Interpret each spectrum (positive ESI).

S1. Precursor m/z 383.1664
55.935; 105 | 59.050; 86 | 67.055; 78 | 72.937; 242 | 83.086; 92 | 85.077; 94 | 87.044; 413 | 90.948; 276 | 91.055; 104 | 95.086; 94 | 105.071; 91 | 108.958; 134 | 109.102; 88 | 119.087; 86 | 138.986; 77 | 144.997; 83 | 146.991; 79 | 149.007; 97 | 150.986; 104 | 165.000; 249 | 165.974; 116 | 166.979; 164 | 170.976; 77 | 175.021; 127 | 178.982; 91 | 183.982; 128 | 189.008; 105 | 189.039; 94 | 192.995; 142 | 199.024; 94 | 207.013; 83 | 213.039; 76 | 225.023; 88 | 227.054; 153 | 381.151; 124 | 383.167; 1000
Reads as iron adduct ion (FeC14H35N2O4S+). (p = 0.77). Retention 340 s.

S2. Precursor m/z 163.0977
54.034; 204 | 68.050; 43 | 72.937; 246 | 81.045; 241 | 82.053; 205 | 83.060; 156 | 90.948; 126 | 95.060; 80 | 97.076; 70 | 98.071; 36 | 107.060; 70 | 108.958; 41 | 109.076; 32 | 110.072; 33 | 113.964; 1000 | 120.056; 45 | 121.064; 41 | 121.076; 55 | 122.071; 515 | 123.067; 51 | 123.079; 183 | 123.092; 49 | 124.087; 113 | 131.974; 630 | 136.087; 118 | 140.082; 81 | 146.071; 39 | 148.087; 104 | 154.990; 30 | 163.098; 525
Precursor loses HCN to 136.087. The ion is C8H11N4+. Retention 340 s.

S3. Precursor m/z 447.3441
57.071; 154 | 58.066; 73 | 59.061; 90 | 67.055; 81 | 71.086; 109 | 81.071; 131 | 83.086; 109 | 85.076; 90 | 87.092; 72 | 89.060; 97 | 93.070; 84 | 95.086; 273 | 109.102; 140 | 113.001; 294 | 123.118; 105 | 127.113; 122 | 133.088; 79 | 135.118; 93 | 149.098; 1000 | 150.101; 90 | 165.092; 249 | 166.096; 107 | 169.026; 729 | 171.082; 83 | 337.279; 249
Best ion formula, uncertain: C28H47O4+. A better scan would help confirm this. Some main peaks are unassigned, so the spectrum may be mixed. Retention 340 s.

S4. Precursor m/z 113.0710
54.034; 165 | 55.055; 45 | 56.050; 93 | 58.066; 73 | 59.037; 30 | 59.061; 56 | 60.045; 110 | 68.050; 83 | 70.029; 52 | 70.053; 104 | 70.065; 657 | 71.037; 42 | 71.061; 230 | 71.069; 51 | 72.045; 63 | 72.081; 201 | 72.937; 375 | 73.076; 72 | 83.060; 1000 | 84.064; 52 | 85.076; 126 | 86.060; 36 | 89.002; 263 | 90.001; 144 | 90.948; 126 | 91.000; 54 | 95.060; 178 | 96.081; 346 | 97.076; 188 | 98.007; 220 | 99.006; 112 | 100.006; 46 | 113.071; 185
Precursor loses H2O to 95.060, CH2O to 83.060, C2H2O to 71.061, HNCO to 70.065. C5H9N2O+; most likely C5H8N2O as [M+H]+. No structure assigned. (p = 0.76). Retention 341 s.

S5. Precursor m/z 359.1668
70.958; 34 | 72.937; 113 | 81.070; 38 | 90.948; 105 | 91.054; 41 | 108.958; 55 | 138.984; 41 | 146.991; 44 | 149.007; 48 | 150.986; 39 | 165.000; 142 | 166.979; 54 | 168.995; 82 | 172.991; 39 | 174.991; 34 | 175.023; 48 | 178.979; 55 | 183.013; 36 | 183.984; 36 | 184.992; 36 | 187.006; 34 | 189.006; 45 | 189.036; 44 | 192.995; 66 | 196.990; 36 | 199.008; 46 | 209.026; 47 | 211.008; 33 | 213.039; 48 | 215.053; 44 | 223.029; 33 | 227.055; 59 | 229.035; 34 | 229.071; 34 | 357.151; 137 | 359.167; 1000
Reads as iron adduct ion (FeC17H34NOCl+). A better scan would help confirm this. (p = 0.77). Retention 341 s.

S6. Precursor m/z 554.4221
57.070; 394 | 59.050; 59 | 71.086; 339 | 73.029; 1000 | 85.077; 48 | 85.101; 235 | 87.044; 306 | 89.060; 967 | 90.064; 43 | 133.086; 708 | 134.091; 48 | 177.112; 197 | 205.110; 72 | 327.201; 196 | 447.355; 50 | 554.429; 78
Best ion formula, uncertain: C28H60NO9+. A better scan would help confirm this. (p = 0.66). Retention 342 s.
Candidates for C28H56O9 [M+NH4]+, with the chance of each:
  CCCCCCCCCCCCCC(=O)OCCOCCOCCOCCOCCOCCOCCO, p=0.16
  other, p=0.84

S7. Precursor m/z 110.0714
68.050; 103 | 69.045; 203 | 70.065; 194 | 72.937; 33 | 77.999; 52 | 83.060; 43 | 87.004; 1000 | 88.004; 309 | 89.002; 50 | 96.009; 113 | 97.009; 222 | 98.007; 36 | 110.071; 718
The ion is C5H8N3+. A better scan would help confirm this. Some main peaks are unassigned, so the spectrum may be mixed. Retention 343 s.

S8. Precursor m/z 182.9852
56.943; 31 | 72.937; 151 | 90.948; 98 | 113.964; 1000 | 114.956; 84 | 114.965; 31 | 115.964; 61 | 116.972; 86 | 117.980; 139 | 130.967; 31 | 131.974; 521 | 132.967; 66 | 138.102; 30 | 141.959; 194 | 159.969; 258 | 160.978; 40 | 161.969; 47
Reads as inorganic or metal-containing ion. (p = 0.80). Retention 344 s.

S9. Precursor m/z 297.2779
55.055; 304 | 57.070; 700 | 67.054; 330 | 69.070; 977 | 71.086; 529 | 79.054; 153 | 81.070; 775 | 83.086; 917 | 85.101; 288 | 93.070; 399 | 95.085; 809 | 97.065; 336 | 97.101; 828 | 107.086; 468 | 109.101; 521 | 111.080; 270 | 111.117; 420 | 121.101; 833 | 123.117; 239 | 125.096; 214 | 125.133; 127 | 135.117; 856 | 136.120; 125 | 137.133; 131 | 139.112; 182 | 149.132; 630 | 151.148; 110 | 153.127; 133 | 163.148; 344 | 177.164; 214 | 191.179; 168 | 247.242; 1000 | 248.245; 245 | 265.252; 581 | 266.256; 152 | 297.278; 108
Precursor loses CH4O to 265.252. A weak lead: FA 18:1 methyl ester, C19H36O2, [M+H]+. (p = 0.65). Retention 344 s.

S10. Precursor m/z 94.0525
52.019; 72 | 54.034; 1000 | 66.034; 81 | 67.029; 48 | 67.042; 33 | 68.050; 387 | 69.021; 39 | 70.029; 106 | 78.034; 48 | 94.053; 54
Fragments with one fitting formula: 66.034 C4H4N+, 54.034 C3H4N+, 52.019 C3H2N+. Formula: undetermined. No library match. Retention 345 s.

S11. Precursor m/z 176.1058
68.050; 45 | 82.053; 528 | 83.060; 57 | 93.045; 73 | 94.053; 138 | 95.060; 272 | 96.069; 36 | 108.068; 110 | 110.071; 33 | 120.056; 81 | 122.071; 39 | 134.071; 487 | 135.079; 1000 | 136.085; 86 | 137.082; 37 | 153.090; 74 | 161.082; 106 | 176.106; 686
Best ion formula, uncertain: C11H14NO+. The call may need more than this one scan. (p = 0.60). Retention 345 s.

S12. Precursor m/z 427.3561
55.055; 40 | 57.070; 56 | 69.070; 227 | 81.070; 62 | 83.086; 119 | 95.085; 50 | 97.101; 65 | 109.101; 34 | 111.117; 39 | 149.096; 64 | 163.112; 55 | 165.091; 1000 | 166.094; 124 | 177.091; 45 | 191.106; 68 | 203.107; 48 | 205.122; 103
C29H47O2+; most likely C29H46O2 as [M+H]+. No structure assigned. Likely class: Prenol lipids. (p = 0.84). Retention 347 s.
Candidates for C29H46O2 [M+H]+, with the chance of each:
  CC(C)=CCCC(C)=CCCC(C)CCCC1(C)CCc2c(C)c(O)c(C)c(C)c2O1, p=0.49
  other, p=0.51

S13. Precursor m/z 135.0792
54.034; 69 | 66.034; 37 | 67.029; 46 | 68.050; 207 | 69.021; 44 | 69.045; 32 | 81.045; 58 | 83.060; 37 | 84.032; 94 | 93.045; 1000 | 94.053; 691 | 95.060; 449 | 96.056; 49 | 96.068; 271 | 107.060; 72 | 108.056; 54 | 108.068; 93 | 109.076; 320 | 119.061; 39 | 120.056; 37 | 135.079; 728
Fragments with one fitting formula: 95.060 C5H7N2+, 81.045 C4H5N2+, 68.050 C4H6N+. Formula: undetermined. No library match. Retention 348 s.

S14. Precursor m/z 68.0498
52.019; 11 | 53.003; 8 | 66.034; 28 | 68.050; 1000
C4H6N+; most likely C4H5N as [M+H]+. No structure assigned. Retention 350 s.

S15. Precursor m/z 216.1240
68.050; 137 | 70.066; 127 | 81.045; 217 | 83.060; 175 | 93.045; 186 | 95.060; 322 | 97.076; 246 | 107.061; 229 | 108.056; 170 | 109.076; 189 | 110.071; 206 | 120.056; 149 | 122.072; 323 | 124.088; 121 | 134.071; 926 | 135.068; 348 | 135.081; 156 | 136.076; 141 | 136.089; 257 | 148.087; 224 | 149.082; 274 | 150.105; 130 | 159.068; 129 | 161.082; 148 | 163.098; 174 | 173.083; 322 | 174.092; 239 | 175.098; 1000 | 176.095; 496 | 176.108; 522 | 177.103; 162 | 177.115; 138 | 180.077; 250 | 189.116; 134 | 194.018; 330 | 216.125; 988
The ion is C11H14N5+. A better scan would help confirm this. (p = 0.98). Retention 351 s.

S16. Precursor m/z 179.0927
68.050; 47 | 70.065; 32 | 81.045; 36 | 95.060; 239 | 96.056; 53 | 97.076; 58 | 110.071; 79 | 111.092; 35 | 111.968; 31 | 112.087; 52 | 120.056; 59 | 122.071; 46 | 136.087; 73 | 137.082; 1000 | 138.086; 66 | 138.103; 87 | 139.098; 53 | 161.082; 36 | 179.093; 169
Precursor loses C2H2O to 137.082. C8H11N4O+; most likely C8H10N4O as [M+H]+. No structure assigned. (p = 0.85). Retention 352 s.

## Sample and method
Sample origin: Mus musculus
Instrument: Q-Exactive
Study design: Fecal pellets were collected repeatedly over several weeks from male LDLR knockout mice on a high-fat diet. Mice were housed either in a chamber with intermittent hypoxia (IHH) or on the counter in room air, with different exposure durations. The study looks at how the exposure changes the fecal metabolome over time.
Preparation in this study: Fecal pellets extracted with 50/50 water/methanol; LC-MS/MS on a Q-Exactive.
Sample: dose: 8 weeks; genotype: LDLR knockout; latitude and longitude as deposited: 32.84 N, 117.26 W; setting: On counter; time: collection 12; extract: 50/50 water/methanol; material: feces; medium: high-fat diet; treatment: room air control; cage: 3
Dataset: Mouse Fecal Metabolites
Tags: Mouse, Fecal, Feces
Accession: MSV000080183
